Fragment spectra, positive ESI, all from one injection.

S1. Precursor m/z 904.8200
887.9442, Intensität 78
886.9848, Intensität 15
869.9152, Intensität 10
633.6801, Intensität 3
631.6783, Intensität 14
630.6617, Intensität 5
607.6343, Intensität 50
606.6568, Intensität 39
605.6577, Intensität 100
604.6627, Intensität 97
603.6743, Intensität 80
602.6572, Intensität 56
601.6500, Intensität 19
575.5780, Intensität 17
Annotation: Composition C57H108NO6+; not identified further. The selected precursor is its M+2 isotope peak. RT = 1702 s

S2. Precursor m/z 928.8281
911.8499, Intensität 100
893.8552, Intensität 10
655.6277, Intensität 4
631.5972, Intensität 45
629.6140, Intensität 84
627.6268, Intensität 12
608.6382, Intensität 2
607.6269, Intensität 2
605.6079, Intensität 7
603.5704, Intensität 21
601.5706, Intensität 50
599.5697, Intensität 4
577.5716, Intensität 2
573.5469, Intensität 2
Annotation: Best ion formula, uncertain: C59H110NO6+. This scan alone may not settle the call. RT = 1700 s

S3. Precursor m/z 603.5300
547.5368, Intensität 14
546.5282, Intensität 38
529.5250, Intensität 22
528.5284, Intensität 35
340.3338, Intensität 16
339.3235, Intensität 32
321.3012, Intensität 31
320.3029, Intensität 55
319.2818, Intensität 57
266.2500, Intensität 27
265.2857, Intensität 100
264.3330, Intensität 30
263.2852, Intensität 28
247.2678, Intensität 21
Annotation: Composition C39H71O4+; not identified further. This scan alone may not settle the call. RT = 1669 s

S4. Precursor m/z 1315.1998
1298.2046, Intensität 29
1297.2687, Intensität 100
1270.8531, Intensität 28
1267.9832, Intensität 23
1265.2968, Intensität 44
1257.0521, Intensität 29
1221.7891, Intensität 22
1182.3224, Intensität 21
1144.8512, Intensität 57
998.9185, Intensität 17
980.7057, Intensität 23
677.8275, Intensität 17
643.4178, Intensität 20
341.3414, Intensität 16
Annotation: Best ion formula, uncertain: C90H156NO4+. Another ion of the same compound would help confirm this. RT = 1716 s

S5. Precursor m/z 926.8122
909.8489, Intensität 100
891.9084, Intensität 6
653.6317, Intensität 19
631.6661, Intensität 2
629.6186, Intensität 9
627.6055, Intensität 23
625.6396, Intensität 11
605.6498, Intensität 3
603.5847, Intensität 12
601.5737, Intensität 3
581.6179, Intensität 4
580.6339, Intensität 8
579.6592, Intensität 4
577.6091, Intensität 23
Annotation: Composition C59H108NO6+; not identified further. This scan alone may not settle the call. Some main peaks are unassigned, so the spectrum may be mixed. RT = 1678 s

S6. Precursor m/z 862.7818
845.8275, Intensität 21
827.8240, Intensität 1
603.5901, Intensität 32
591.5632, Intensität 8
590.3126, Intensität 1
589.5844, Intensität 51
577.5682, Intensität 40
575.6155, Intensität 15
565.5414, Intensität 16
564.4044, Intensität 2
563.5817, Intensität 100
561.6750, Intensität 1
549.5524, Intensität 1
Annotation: Best ion formula, uncertain: C54H104NO6+. This scan alone may not settle the call. RT = 1676 s

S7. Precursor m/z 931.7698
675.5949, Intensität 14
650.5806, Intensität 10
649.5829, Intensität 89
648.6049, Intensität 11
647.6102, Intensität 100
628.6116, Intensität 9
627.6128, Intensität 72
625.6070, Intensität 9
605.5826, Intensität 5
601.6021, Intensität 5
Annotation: Composition C59H104NaO6+; not identified further. This scan alone may not settle the call. RT = 1687 s

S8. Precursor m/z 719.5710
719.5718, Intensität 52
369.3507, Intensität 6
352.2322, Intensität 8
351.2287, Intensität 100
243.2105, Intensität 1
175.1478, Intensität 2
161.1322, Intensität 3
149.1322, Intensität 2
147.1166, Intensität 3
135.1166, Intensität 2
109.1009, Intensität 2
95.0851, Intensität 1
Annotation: Likely the lipid CE 22:6 (C49H76O2, [M+Na]+). (p = 0.79). RT = 1678 s.
Annotated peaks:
719.5718 = precursor
369.3507 = C27H45+
351.2287 = C22H32NaO2+

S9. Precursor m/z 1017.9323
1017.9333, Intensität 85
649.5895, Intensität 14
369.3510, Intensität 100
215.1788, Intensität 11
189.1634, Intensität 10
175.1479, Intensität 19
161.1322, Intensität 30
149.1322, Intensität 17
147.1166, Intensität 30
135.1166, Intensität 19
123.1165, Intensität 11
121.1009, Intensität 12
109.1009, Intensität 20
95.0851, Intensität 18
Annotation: Fragments with one fitting formula: 161.1322 C12H17+, 149.1322 C11H17+, 147.1166 C11H15+, 135.1166 C10H15+, 123.1165 C9H15+, 121.1009 C9H13+, 109.1009 C8H13+, 95.0851 C7H11+. RT = 1717 s

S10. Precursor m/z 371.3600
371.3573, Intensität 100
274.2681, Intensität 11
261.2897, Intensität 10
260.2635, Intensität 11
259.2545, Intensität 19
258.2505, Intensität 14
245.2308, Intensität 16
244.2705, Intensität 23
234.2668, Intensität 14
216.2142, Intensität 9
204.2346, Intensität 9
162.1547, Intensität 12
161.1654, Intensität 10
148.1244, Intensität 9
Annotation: Unknown. RT = 1688 s

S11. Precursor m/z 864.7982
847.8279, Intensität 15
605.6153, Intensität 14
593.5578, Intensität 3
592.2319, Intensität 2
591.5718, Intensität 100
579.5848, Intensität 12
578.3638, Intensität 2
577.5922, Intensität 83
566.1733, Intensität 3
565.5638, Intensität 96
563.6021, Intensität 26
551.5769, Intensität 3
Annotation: Best ion formula, uncertain: C54H106NO6+. RT = 1714 s.
Annotated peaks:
591.5718 = C39H75O3+
577.5922 = C39H77O2+

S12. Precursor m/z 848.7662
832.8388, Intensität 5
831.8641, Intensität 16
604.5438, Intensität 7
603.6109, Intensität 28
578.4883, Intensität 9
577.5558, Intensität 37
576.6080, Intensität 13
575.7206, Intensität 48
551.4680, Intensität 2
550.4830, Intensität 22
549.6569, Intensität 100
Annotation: Best ion formula, uncertain: C53H102NO6+. RT = 1661 s

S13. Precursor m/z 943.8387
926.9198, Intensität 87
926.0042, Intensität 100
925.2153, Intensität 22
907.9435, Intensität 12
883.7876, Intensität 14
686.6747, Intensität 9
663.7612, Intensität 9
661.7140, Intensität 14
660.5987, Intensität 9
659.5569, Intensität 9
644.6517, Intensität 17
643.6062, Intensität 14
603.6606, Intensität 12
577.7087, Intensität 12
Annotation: Best ion formula, uncertain: C59H111N2O6+. Another ion of the same compound would help confirm this. RT = 1698 s

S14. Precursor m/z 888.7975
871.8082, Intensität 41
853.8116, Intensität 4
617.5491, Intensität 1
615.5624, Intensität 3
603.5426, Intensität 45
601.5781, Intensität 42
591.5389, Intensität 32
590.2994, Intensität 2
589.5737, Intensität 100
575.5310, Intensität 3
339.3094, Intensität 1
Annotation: Best ion formula, uncertain: C56H106NO6+. RT = 1677 s

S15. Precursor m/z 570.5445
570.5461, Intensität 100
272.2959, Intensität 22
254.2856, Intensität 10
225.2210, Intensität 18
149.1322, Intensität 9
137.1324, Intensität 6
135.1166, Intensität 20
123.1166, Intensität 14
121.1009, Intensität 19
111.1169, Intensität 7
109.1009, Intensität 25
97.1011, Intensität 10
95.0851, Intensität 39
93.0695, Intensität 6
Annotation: Fragments with one fitting formula: 149.1322 C11H17+, 137.1324 C10H17+, 135.1166 C10H15+, 123.1166 C9H15+, 121.1009 C9H13+, 111.1169 C8H15+, 109.1009 C8H13+, 97.1011 C7H13+, 95.0851 C7H11+, 93.0695 C7H9+. RT = 1661 s

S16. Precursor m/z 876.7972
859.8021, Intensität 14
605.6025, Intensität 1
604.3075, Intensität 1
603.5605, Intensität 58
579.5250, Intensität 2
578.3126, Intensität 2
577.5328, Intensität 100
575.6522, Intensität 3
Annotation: Composition C55H106NO6+; not identified further. This scan alone may not settle the call. RT = 1696 s

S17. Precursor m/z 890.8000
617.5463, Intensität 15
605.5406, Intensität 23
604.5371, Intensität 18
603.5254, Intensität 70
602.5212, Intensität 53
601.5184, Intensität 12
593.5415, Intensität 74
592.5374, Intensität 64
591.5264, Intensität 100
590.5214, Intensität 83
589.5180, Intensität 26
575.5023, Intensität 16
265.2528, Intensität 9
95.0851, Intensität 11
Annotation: Fragments with one fitting formula: 95.0851 C7H11+. RT = 1683 s

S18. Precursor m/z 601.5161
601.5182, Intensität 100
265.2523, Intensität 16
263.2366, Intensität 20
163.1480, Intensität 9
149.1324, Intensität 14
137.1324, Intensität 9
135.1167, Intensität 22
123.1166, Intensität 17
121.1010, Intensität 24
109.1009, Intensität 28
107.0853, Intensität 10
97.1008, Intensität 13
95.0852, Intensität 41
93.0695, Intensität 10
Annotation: Ion C39H69O4+, likely [M+H-H2O]+ of C39H70O5; structure open. (p = 0.85). RT = 1665 s.
Annotated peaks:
601.5182 = precursor
265.2523 = C18H33O+
263.2366 = C18H31O+
163.1480 = C12H19+
149.1324 = C11H17+
137.1324 = C10H17+
135.1167 = C10H15+
123.1166 = C9H15+
121.1010 = C9H13+
109.1009 = C8H13+
107.0853 = C8H11+
97.1008 = C7H13+
95.0852 = C7H11+
93.0695 = C7H9+

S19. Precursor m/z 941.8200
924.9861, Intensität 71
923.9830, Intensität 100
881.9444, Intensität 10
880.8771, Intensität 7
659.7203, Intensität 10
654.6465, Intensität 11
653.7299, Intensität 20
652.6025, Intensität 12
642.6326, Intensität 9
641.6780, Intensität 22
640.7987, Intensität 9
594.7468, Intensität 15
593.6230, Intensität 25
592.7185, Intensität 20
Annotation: Best ion formula, uncertain: C59H109N2O6+. Another ion of the same compound would help confirm this. RT = 1670 s

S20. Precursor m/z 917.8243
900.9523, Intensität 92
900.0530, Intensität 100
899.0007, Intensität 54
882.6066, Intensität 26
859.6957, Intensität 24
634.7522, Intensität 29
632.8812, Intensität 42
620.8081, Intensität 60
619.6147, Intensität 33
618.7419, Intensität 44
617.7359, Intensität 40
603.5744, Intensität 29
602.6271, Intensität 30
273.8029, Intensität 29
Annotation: Composition C57H109N2O6+; not identified further. Another ion of the same compound would help confirm this. RT = 1694 s

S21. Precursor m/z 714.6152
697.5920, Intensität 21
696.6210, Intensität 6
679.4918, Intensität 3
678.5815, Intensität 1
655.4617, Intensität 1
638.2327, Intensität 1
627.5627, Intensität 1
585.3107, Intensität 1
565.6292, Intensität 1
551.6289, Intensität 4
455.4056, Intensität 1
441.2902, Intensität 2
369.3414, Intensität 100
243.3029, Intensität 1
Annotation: Best ion formula, uncertain: C49H80NO2+. This scan alone may not settle the call. RT = 1686 s

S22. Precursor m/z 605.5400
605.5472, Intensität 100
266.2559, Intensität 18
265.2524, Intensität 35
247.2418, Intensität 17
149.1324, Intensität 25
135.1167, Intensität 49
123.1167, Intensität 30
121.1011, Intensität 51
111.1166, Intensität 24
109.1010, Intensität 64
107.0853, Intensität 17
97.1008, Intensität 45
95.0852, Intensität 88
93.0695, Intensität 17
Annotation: Fragments with one fitting formula: 149.1324 C11H17+, 135.1167 C10H15+, 123.1167 C9H15+, 121.1011 C9H13+, 111.1166 C8H15+, 109.1010 C8H13+, 107.0853 C8H11+, 97.1008 C7H13+, 95.0852 C7H11+, 93.0695 C7H9+. Tentative formulas, best first: C39H74O2P+ (score 0.22, explains 78%). RT = 1700 s

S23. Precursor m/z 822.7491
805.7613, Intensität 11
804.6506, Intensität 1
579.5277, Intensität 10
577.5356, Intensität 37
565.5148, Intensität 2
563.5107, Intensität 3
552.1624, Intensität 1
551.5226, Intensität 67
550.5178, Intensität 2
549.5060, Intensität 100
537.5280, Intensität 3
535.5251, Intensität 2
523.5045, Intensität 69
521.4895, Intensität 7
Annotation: Best ion formula, uncertain: C51H100NO6+. RT = 1673 s

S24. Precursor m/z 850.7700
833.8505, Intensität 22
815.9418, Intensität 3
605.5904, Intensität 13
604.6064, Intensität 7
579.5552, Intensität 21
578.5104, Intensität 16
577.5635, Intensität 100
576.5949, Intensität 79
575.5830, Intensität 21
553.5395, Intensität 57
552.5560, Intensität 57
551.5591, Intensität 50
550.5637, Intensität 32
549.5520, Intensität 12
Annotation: Best ion formula, uncertain: C53H102NO6+. The selected precursor is its M+2 isotope peak. RT = 1668 s

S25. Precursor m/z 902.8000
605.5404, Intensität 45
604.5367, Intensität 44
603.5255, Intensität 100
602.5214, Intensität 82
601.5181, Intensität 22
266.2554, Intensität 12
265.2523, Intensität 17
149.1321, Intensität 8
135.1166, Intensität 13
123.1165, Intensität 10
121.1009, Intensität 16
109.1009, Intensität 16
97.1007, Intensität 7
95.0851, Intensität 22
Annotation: Fragments with one fitting formula: 149.1321 C11H17+, 135.1166 C10H15+, 123.1165 C9H15+, 121.1009 C9H13+, 109.1009 C8H13+, 97.1007 C7H13+, 95.0851 C7H11+. RT = 1666 s

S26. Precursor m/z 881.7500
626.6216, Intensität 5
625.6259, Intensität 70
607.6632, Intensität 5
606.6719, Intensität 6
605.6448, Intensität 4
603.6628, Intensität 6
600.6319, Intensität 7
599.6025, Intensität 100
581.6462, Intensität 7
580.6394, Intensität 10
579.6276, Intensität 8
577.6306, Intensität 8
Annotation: Composition C55H102NaO6+; not identified further. This scan alone may not settle the call. RT = 1694 s

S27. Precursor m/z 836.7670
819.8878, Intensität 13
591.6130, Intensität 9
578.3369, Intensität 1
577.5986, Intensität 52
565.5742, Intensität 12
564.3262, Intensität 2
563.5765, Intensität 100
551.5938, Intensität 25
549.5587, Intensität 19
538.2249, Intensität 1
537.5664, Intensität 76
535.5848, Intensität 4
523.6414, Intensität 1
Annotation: Best ion formula, uncertain: C52H102NO6+. This scan alone may not settle the call. RT = 1681 s

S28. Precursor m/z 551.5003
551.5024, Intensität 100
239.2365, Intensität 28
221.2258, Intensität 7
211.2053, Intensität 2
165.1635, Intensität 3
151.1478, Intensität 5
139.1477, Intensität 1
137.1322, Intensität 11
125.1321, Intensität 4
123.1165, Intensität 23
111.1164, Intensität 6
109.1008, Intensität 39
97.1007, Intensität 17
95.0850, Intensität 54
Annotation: Composition C35H67O4+; not identified further. (p = 1.00). RT = 1696 s.
Annotated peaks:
551.5024 = precursor
239.2365 = C16H31O+
221.2258 = C16H29+
165.1635 = C12H21+
151.1478 = C11H19+
137.1322 = C10H17+
125.1321 = C9H17+
123.1165 = C9H15+
111.1164 = C8H15+
109.1008 = C8H13+
97.1007 = C7H13+
95.0850 = C7H11+

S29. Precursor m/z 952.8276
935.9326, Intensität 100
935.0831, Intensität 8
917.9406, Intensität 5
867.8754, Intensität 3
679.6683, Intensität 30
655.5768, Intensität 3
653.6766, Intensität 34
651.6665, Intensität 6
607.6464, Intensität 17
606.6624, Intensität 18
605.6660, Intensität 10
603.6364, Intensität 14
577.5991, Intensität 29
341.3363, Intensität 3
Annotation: Best ion formula, uncertain: C61H110NO6+. RT = 1681 s

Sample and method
Organism: Homo sapiens
Mass spectrometer: LTQ Velos ETD
This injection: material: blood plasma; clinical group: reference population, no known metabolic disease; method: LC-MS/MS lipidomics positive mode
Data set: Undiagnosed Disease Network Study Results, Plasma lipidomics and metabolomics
